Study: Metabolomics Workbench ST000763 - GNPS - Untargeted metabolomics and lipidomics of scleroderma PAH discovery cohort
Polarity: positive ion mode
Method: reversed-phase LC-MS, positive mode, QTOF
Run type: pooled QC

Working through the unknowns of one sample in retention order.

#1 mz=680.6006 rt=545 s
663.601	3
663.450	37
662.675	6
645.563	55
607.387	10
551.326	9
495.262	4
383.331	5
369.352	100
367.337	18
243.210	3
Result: Likely formula C45H74O3 ([M+NH4]+, ion C45H78NO3+). Likely class: Steroids and steroid derivatives.
Fragment ions: 645.563 C45H73O2+ loss of H2O + NH3; 383.331 C27H43O+; 369.352 C27H45+; 367.337 C27H43+

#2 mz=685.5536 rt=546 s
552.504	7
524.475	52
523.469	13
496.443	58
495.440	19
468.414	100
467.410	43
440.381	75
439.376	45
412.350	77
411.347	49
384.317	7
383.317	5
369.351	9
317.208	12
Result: The ion is C45H74NaO3+. This ion alone may not settle the call. Much of the strong signal is not assigned to this ion.

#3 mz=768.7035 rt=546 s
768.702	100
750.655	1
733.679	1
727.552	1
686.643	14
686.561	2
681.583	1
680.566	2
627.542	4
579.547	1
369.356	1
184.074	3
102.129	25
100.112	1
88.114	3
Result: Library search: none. No confident formula. Small ions: 102.129 C6H16N+, 100.112 C6H14N+.

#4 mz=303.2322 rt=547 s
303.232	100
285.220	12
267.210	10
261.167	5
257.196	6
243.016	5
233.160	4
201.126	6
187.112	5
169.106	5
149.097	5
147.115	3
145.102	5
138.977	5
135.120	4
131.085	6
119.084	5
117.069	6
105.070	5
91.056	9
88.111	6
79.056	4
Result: The ion is C20H31O2+.

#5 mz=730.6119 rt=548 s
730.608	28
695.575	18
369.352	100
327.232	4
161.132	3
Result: Likely the lipid CE 22:6;O (C49H76O3, [M+NH4]+).
Fragment ions: 730.608 precursor; 695.575 C49H75O2+ loss of H2O + NH3; 369.352 C27H45+

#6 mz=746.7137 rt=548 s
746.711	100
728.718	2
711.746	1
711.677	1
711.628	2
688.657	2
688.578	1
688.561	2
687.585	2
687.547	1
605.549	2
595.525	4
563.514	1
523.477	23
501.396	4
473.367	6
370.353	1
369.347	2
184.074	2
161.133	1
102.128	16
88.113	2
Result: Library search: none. No confident formula. Small ions: 161.133 C12H17+, 102.128 C6H16N+, 88.113 C5H14N+.

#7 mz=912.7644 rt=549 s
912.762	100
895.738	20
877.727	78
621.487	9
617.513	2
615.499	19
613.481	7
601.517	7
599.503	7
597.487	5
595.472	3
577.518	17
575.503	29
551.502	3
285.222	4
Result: Best ion formula, uncertain: C57H102NO7+.
Fragment ions: 912.762 precursor; 895.738 C57H99O7+ loss of NH3; 877.727 C57H97O6+ loss of H2O + NH3; 615.499 C39H67O5+; 613.481 C39H65O5+; 601.517 C39H69O4+; 599.503 C39H67O4+; 597.487 C39H65O4+; 595.472 C39H63O4+; 577.518 C37H69O4+; 575.503 C37H67O4+; 285.222 C20H29O+

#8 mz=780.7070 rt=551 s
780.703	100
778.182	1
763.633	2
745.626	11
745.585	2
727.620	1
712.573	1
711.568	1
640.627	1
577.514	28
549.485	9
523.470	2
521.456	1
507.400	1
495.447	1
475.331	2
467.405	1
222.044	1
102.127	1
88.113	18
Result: The ion is C48H94NO6+. This scan alone may not settle the call.
